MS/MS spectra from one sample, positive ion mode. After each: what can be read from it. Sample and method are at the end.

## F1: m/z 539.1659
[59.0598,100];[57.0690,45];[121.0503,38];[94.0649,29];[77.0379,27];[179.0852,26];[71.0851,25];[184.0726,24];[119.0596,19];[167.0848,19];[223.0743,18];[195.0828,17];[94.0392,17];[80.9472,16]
By mass alone: 94.0649 C6H8N+. RT = 19.1 min

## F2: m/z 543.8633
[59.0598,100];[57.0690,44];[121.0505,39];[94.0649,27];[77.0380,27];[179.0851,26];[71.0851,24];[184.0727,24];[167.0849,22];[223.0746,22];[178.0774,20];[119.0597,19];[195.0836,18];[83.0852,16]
By mass alone: 94.0649 C6H8N+, 83.0852 C6H11+, 71.0851 C5H11+. RT = 19.0 min

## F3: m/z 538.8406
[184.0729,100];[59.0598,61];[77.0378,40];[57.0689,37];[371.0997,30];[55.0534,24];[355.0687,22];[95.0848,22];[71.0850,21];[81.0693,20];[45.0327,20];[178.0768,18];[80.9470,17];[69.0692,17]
Not annotated. RT = 19.1 min

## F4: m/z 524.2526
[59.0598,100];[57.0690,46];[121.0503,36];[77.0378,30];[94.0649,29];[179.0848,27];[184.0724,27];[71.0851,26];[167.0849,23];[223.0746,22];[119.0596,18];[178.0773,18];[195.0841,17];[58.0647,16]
By mass alone: 94.0649 C6H8N+, 58.0647 C3H8N+. RT = 19.1 min

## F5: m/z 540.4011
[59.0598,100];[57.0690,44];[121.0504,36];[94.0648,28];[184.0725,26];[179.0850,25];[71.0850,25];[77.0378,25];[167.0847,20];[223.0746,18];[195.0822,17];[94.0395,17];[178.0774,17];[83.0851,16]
By mass alone: 94.0648 C6H8N+, 83.0851 C6H11+. RT = 18.9 min

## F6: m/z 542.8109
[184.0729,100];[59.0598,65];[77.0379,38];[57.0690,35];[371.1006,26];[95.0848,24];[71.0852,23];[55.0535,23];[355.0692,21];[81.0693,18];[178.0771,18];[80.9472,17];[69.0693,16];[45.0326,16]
By mass alone: 71.0852 C5H11+. RT = 18.9 min

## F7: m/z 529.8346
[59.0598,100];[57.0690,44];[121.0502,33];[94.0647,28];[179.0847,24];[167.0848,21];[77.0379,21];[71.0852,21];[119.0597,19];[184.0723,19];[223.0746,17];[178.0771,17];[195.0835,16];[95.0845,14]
By mass alone: 71.0852 C5H11+. RT = 19.1 min

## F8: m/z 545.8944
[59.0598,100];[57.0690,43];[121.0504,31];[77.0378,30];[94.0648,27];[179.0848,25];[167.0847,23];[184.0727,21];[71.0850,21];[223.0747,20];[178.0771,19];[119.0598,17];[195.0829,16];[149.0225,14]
By mass alone: 94.0648 C6H8N+. RT = 19.1 min

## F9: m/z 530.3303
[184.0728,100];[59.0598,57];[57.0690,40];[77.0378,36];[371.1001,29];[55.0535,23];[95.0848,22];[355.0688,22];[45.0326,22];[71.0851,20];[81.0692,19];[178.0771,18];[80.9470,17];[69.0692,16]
By mass alone: 71.0851 C5H11+. RT = 19.1 min

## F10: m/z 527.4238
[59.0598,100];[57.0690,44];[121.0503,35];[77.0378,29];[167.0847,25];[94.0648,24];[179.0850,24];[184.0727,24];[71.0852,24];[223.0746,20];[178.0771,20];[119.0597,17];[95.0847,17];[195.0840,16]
By mass alone: 94.0648 C6H8N+, 71.0852 C5H11+. RT = 19.0 min

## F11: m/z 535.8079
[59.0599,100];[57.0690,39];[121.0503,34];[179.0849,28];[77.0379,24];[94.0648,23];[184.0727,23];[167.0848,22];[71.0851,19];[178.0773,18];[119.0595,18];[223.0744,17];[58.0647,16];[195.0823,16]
By mass alone: 94.0648 C6H8N+, 58.0647 C3H8N+. RT = 19.0 min

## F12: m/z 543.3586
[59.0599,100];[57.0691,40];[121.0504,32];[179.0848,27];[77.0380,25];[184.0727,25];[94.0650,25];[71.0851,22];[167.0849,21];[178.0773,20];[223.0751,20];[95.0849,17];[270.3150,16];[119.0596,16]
By mass alone: 94.0650 C6H8N+. RT = 19.0 min

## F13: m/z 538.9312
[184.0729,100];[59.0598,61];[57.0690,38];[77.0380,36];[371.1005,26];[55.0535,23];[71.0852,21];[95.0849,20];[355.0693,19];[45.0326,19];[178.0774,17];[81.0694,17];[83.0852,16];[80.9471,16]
By mass alone: 83.0852 C6H11+, 71.0852 C5H11+. RT = 18.9 min

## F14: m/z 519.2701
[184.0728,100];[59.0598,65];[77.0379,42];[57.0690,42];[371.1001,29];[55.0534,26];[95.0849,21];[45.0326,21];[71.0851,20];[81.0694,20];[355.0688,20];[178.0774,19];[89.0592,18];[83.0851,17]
By mass alone: 83.0851 C6H11+. RT = 19.1 min

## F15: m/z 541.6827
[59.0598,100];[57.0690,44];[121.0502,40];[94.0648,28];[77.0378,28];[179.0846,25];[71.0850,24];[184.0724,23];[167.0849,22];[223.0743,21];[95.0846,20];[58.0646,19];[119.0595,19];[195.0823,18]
By mass alone: 94.0648 C6H8N+. RT = 19.0 min

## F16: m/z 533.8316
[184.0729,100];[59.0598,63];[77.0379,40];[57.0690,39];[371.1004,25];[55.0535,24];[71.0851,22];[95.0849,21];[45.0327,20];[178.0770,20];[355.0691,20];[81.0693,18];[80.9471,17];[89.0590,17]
By mass alone: 71.0851 C5H11+. RT = 19.0 min

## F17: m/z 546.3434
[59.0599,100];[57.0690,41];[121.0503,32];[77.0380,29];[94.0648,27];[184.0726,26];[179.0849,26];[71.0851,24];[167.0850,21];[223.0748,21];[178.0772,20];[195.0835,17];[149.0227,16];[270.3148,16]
Tentative composition C31H48NO7+. This spectrum alone may not be enough to confirm it. RT = 19.0 min.
Annotated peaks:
- m/z 270.3148 C18H40N+
- m/z 223.0748 C15H11O2+
- m/z 184.0726 C9H12O4+•
- m/z 179.0849 C14H11+
- m/z 178.0772 C14H10+•
- m/z 167.0850 C13H11+
- m/z 149.0227 C8H5O3+
- m/z 77.0380 C6H5+
- m/z 71.0851 C5H11+
- m/z 57.0690 C4H9+

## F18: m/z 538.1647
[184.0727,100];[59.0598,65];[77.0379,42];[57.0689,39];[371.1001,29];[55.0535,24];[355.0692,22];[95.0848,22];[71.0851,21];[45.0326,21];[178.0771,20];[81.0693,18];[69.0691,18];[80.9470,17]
Not annotated. RT = 19.1 min

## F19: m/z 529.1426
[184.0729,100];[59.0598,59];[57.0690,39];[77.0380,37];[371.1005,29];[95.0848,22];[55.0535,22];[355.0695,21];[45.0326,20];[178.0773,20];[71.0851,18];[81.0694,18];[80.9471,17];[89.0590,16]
No annotation. RT = 19.0 min

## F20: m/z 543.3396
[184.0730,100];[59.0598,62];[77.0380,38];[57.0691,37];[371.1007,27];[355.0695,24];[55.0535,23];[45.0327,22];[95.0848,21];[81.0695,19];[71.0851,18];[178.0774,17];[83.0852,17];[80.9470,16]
By mass alone: 83.0852 C6H11+, 81.0695 C6H9+. RT = 19.0 min

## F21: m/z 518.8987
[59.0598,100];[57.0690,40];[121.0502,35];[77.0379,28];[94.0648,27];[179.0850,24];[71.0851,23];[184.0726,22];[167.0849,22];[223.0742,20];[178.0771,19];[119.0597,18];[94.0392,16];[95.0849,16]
By mass alone: 94.0648 C6H8N+, 71.0851 C5H11+. RT = 19.1 min

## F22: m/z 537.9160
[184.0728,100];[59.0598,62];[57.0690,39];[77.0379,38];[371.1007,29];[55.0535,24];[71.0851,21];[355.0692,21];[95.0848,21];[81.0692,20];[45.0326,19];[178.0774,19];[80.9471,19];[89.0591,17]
Not annotated. RT = 19.0 min

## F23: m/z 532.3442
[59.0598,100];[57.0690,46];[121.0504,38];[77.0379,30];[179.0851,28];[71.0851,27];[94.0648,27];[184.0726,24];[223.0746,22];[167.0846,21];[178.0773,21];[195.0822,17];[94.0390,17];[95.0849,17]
By mass alone: 94.0648 C6H8N+, 71.0851 C5H11+. RT = 19.0 min

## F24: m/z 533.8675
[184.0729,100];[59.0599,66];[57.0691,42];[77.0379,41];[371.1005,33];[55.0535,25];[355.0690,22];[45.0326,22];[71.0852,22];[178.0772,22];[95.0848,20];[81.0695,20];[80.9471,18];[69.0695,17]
By mass alone: 71.0852 C5H11+, 69.0695 C5H9+. RT = 19.1 min

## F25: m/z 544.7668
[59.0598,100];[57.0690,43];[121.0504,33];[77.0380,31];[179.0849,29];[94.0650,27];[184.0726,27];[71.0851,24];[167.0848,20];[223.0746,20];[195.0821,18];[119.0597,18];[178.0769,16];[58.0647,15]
By mass alone: 94.0650 C6H8N+, 58.0647 C3H8N+. RT = 18.9 min

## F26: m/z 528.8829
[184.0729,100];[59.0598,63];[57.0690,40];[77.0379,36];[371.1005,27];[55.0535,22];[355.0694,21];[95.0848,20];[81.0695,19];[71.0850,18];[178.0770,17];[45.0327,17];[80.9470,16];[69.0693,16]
By mass alone: 81.0695 C6H9+. RT = 19.0 min

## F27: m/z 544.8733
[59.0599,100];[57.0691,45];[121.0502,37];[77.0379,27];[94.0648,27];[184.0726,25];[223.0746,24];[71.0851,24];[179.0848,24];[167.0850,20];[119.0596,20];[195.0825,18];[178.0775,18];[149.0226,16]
By mass alone: 94.0648 C6H8N+. RT = 18.9 min

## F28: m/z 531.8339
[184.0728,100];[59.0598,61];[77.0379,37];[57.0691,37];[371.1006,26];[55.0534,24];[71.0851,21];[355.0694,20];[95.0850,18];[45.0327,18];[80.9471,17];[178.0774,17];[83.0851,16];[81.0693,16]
By mass alone: 83.0851 C6H11+, 71.0851 C5H11+. RT = 19.0 min

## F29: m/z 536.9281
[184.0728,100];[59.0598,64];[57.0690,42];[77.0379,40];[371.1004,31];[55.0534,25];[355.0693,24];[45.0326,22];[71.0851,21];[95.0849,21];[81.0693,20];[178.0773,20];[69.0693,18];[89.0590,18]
No confident match or formula. RT = 19.1 min

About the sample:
Study organism: Water
Preparation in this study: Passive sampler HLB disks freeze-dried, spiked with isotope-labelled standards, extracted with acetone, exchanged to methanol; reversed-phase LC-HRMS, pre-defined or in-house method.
Material: river water passive sampler extract
Method: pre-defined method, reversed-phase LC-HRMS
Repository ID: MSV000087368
